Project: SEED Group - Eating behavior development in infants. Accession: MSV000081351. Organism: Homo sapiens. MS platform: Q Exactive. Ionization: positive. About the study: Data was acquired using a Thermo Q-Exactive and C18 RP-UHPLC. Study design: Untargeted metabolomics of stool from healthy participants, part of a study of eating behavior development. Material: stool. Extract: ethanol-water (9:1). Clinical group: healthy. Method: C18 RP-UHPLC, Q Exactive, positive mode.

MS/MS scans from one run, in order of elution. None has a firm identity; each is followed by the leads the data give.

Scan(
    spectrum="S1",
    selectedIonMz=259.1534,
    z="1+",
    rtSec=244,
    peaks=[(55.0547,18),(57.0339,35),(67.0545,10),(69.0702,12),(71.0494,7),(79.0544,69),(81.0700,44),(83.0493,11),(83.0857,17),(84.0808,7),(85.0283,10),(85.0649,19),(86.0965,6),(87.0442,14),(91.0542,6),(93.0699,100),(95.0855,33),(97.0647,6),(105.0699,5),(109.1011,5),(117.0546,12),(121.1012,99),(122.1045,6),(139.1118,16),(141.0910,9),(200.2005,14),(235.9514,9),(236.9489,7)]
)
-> Tentative composition C13H23O5+.
Peak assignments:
55.0547 C4H7+
57.0339 C3H5O+
67.0545 C5H7+
69.0702 C5H9+
71.0494 C4H7O+
79.0544 C6H7+
81.0700 C6H9+
83.0493 C5H7O+
83.0857 C6H11+
85.0283 C4H5O2+
85.0649 C5H9O+
87.0442 C4H7O2+
91.0542 C7H7+
93.0699 C7H9+
95.0855 C7H11+
97.0647 C6H9O+
105.0699 C8H9+
109.1011 C8H13+
117.0546 C5H9O3+
121.1012 C9H13+
139.1118 C9H15O+
141.0910 C8H13O2+

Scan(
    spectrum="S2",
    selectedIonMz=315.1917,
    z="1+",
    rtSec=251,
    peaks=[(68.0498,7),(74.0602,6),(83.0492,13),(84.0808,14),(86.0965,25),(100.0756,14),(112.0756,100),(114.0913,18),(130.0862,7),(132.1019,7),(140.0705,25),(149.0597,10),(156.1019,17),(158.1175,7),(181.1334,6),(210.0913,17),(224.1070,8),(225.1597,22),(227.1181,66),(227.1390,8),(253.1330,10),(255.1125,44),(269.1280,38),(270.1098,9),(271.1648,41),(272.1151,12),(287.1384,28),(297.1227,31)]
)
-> Fragments with one fitting formula: 158.1175 C8H16NO2+, 156.1019 C8H14NO2+, 140.0705 C7H10NO2+, 132.1019 C6H14NO2+, 130.0862 C6H12NO2+, 114.0913 C6H12NO+, 112.0756 C6H10NO+, 100.0756 C5H10NO+, 86.0965 C5H12N+, 84.0808 C5H10N+, 83.0492 C5H7O+, 74.0602 C3H8NO+, 68.0498 C4H6N+. Possible markers: 86.0965 (leucine or isoleucine immonium).

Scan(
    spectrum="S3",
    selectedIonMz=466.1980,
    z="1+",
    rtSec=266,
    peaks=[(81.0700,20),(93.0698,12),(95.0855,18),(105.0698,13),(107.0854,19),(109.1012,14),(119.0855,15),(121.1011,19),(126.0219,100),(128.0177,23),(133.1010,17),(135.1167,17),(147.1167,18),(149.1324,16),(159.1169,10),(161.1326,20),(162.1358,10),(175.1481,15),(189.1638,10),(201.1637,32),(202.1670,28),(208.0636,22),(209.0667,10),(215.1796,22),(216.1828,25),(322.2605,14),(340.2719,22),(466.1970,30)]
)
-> Ion C25H28N3O6+, likely [M+H]+ of C25H27N3O6; structure open. This scan alone may not settle the call.
Structure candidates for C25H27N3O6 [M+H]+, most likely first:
Uroerythrin, C=CC1=C(C)C(=O)N=C1C=c1[nH]c(=Cc2[nH]c(O)c(C)c2CCC(=O)O)c(CCC(=O)O)c1C 0.15
C=CC1=C(C)C(=O)NC1=Cc1[nH]c(C=C2NC(=O)C(C)=C2CCC(=O)O)c(CCC(=O)O)c1C 0.06
C=CC1=C(C)C(=Cc2[nH]c(C=C3NC(=O)C(C)=C3CCC(=O)O)c(CCC(=O)O)c2C)NC1=O 0.05
C=CC1=C(C)C(C=c2[nH]c(=Cc3[nH]c(O)c(C)c3CCC(=O)O)c(CCC(=O)O)c2C)=NC1=O 0.03
something else 0.71
Peak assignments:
81.0700 C6H9+
93.0698 C7H9+
95.0855 C7H11+
105.0698 C8H9+
107.0854 C8H11+
109.1012 C8H13+
119.0855 C9H11+
121.1011 C9H13+
135.1167 C10H15+
147.1167 C11H15+
149.1324 C11H17+
159.1169 C12H15+
161.1326 C12H17+
175.1481 C13H19+
189.1638 C14H21+
201.1637 C15H21+
208.0636 C13H8N2O+•
215.1796 C16H23+
466.1970 C25H28N3O6+ (precursor)

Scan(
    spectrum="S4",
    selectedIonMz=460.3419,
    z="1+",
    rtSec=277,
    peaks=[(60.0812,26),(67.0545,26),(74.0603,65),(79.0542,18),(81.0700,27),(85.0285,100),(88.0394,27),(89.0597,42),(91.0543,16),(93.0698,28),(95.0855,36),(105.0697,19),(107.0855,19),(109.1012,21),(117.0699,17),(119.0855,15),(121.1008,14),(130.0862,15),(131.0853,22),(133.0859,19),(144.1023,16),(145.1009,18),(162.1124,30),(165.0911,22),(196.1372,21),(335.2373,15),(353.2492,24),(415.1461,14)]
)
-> Tentative composition C28H46NO4+.
Peak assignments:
60.0812 C3H10N+
67.0545 C5H7+
74.0603 C3H8NO+
79.0542 C6H7+
81.0700 C6H9+
85.0285 C4H5O2+
88.0394 C3H6NO2+
91.0543 C7H7+
93.0698 C7H9+
95.0855 C7H11+
105.0697 C8H9+
107.0855 C8H11+
109.1012 C8H13+
117.0699 C9H9+
119.0855 C9H11+
121.1008 C9H13+
130.0862 C6H12NO2+
131.0853 C10H11+
144.1023 C7H14NO2+
145.1009 C11H13+
162.1124 C7H16NO3+
165.0911 C10H13O2+

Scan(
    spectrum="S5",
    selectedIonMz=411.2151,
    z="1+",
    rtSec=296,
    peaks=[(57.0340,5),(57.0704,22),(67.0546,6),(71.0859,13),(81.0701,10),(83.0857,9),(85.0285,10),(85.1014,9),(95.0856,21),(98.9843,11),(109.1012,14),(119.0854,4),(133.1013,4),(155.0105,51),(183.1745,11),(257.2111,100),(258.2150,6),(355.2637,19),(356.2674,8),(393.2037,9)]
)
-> Tentatively the lipid LPG 12:0 (C18H37O9P, [M+H-H2O]+).
Peak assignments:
57.0340 C3H5O+
57.0704 C4H9+
67.0546 C5H7+
71.0859 C5H11+
81.0701 C6H9+
83.0857 C6H11+
85.0285 C4H5O2+
85.1014 C6H13+
95.0856 C7H11+
98.9843 H4O4P+
109.1012 C8H13+
119.0854 C9H11+
155.0105 C3H8O5P+
183.1745 C12H23O+
257.2111 C15H29O3+
393.2037 C18H34O7P+ loss of H2O

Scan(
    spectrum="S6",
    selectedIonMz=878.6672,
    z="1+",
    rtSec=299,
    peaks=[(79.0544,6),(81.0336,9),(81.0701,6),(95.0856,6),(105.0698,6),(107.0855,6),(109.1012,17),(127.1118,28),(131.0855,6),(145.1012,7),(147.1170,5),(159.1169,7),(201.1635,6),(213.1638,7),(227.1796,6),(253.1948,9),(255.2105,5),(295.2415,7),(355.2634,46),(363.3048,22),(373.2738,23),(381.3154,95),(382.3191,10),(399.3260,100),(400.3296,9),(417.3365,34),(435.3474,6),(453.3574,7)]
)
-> Fragments with one fitting formula: 159.1169 C12H15+, 147.1170 C11H15+, 145.1012 C11H13+, 131.0855 C10H11+, 127.1118 C8H15O+, 109.1012 C8H13+, 107.0855 C8H11+, 105.0698 C8H9+, 95.0856 C7H11+, 81.0701 C6H9+, 81.0336 C5H5O+, 79.0544 C6H7+.

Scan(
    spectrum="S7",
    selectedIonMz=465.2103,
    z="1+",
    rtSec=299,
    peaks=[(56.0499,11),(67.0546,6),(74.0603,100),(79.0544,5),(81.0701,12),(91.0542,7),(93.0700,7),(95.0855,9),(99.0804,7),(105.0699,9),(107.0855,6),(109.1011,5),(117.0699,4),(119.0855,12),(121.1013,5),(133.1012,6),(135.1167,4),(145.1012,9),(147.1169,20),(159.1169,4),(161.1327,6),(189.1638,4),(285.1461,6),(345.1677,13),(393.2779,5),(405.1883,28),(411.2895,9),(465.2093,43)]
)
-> Ion C22H34NaO9+, likely [M+Na]+ of C22H34O9; structure open.

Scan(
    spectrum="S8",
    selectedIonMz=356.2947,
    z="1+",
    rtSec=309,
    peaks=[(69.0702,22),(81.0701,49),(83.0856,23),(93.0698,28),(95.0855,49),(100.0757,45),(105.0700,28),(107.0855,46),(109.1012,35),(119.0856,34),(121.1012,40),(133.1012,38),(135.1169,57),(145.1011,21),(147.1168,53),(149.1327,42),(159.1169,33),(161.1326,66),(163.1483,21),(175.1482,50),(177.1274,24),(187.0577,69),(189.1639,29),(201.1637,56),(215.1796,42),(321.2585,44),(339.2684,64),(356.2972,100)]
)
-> Precursor loses NH3 to 339.2684, H2O + NH3 to 321.2585. Fragments with one fitting formula: 163.1483 C12H19+, 161.1326 C12H17+, 159.1169 C12H15+, 149.1327 C11H17+, 147.1168 C11H15+, 145.1011 C11H13+, 135.1169 C10H15+, 121.1012 C9H13+, 119.0856 C9H11+, 109.1012 C8H13+, 107.0855 C8H11+, 105.0700 C8H9+, 100.0757 C5H10NO+, 95.0855 C7H11+, 93.0698 C7H9+, 83.0856 C6H11+, 81.0701 C6H9+, 69.0702 C5H9+.

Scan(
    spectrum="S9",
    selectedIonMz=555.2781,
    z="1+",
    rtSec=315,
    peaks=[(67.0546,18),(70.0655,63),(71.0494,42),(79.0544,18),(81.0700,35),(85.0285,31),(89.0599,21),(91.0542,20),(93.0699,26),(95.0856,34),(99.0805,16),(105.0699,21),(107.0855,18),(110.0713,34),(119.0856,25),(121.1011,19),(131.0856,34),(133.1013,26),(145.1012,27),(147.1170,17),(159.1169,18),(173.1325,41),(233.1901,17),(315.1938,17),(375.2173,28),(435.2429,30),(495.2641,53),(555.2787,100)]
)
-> Fragments with one fitting formula: 173.1325 C13H17+, 159.1169 C12H15+, 147.1170 C11H15+, 145.1012 C11H13+, 131.0856 C10H11+, 121.1011 C9H13+, 119.0856 C9H11+, 110.0713 C5H8N3+, 107.0855 C8H11+, 105.0699 C8H9+, 99.0805 C6H11O+, 95.0856 C7H11+, 93.0699 C7H9+, 91.0542 C7H7+, 89.0599 C4H9O2+, 85.0285 C4H5O2+, 81.0700 C6H9+, 79.0544 C6H7+, 71.0494 C4H7O+, 70.0655 C4H8N+, 67.0546 C5H7+. Possible markers: 110.0713 (histidine immonium), 91.0542 (benzyl or tropylium), 89.0599 (polyethylene glycol unit).

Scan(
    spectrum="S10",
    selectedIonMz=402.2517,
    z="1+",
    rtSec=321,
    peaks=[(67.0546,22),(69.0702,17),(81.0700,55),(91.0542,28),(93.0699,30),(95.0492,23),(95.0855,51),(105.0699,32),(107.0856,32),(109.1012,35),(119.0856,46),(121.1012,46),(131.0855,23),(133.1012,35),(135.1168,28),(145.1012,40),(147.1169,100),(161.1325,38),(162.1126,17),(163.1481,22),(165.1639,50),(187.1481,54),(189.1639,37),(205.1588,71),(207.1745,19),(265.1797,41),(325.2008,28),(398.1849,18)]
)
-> Fragments with one fitting formula: 165.1639 C12H21+, 163.1481 C12H19+, 162.1126 C7H16NO3+, 161.1325 C12H17+, 147.1169 C11H15+, 145.1012 C11H13+, 135.1168 C10H15+, 131.0855 C10H11+, 121.1012 C9H13+, 119.0856 C9H11+, 109.1012 C8H13+, 107.0856 C8H11+, 105.0699 C8H9+, 95.0855 C7H11+, 95.0492 C6H7O+, 93.0699 C7H9+, 91.0542 C7H7+, 81.0700 C6H9+, 69.0702 C5H9+, 67.0546 C5H7+. Possible markers: 91.0542 (benzyl or tropylium).

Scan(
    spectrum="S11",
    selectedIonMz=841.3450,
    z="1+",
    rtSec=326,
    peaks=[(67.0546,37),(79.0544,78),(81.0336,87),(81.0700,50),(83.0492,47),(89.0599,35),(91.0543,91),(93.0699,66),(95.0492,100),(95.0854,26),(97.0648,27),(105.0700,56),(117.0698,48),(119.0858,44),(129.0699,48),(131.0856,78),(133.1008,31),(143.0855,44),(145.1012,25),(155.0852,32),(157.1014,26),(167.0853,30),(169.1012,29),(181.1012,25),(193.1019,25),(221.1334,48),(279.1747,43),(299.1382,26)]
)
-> Fragments with one fitting formula: 169.1012 C13H13+, 157.1014 C12H13+, 155.0852 C12H11+, 145.1012 C11H13+, 143.0855 C11H11+, 131.0856 C10H11+, 129.0699 C10H9+, 119.0858 C9H11+, 117.0698 C9H9+, 105.0700 C8H9+, 97.0648 C6H9O+, 95.0854 C7H11+, 95.0492 C6H7O+, 93.0699 C7H9+, 91.0543 C7H7+, 89.0599 C4H9O2+, 83.0492 C5H7O+, 81.0700 C6H9+, 81.0336 C5H5O+, 79.0544 C6H7+, 67.0546 C5H7+. Possible markers: 91.0543 (benzyl or tropylium), 89.0599 (polyethylene glycol unit).

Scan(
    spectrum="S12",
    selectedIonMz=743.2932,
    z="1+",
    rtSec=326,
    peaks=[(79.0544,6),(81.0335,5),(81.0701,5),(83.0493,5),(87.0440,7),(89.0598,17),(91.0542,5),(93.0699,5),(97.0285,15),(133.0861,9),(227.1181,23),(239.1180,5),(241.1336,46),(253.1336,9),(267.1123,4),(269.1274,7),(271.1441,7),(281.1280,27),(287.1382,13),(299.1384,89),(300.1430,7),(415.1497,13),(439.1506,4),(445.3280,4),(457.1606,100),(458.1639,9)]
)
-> Tentative composition C39H43N4O11+.
Peak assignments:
79.0544 C6H7+
81.0335 C5H5O+
81.0701 C6H9+
83.0493 C5H7O+
87.0440 C4H7O2+
91.0542 C7H7+
93.0699 C7H9+
97.0285 C5H5O2+
227.1181 C14H15N2O+
239.1180 C15H15N2O+
241.1336 C15H17N2O+
253.1336 C16H17N2O+
267.1123 C16H15N2O2+
269.1274 C16H17N2O2+
271.1441 C16H19N2O2+
281.1280 C17H17N2O2+
287.1382 C16H19N2O3+
299.1384 C17H19N2O3+
415.1497 C21H23N2O7+
439.1506 C23H23N2O7+
457.1606 C23H25N2O8+

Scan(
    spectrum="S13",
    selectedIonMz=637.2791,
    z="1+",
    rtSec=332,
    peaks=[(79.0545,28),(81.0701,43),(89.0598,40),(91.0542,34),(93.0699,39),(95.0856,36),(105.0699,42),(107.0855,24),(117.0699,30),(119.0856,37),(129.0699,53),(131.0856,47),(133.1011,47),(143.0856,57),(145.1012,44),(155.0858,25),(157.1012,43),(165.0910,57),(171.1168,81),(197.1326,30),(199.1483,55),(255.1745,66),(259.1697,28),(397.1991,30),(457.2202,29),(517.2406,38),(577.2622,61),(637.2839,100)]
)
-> Tentative composition C30H46NaO13+.
Peak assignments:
79.0545 C6H7+
81.0701 C6H9+
89.0598 C4H9O2+
91.0542 C7H7+
93.0699 C7H9+
95.0856 C7H11+
105.0699 C8H9+
107.0855 C8H11+
117.0699 C9H9+
119.0856 C9H11+
129.0699 C10H9+
131.0856 C10H11+
143.0856 C11H11+
145.1012 C11H13+
155.0858 C12H11+
157.1012 C12H13+
165.0910 C10H13O2+
171.1168 C13H15+
197.1326 C15H17+
199.1483 C15H19+
255.1745 C18H23O+
259.1697 C17H23O2+
397.1991 C22H30NaO5+
457.2202 C24H34NaO7+
517.2406 C26H38NaO9+
577.2622 C28H42NaO11+ loss of C2H4O2
637.2839 C30H46NaO13+ (precursor)

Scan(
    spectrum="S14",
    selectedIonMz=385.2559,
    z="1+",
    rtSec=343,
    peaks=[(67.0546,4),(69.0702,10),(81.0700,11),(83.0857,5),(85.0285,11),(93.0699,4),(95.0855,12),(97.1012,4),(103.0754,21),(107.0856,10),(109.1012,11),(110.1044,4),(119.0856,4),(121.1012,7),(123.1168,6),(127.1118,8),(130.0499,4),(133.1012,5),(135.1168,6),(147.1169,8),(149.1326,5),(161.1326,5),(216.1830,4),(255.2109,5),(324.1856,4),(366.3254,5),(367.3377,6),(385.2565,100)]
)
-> Tentative composition C19H38NaO6+. This ion alone may not settle the call.
Peak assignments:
67.0546 C5H7+
69.0702 C5H9+
81.0700 C6H9+
83.0857 C6H11+
85.0285 C4H5O2+
93.0699 C7H9+
95.0855 C7H11+
97.1012 C7H13+
103.0754 C5H11O2+
107.0856 C8H11+
109.1012 C8H13+
119.0856 C9H11+
121.1012 C9H13+
123.1168 C9H15+
127.1118 C8H15O+
135.1168 C10H15+
147.1169 C11H15+
149.1326 C11H17+
161.1326 C12H17+
385.2565 C19H38NaO6+ (precursor)

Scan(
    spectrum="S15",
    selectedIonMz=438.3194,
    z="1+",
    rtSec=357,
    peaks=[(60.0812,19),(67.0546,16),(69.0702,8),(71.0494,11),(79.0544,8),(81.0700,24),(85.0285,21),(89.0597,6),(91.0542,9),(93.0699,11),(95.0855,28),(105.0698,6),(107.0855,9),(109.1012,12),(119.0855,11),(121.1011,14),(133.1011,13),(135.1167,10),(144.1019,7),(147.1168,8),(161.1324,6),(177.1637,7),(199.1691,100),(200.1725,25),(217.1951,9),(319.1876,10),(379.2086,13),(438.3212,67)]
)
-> Ion C25H44NO5+, likely [M+NH4]+ of C25H40O5; structure open. This scan alone may not settle the call.
Peak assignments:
67.0546 C5H7+
69.0702 C5H9+
71.0494 C4H7O+
79.0544 C6H7+
81.0700 C6H9+
85.0285 C4H5O2+
91.0542 C7H7+
93.0699 C7H9+
95.0855 C7H11+
105.0698 C8H9+
107.0855 C8H11+
109.1012 C8H13+
119.0855 C9H11+
121.1011 C9H13+
135.1167 C10H15+
147.1168 C11H15+
161.1324 C12H17+
177.1637 C13H21+
199.1691 C12H23O2+
217.1951 C16H25+
438.3212 C25H44NO5+ (precursor)
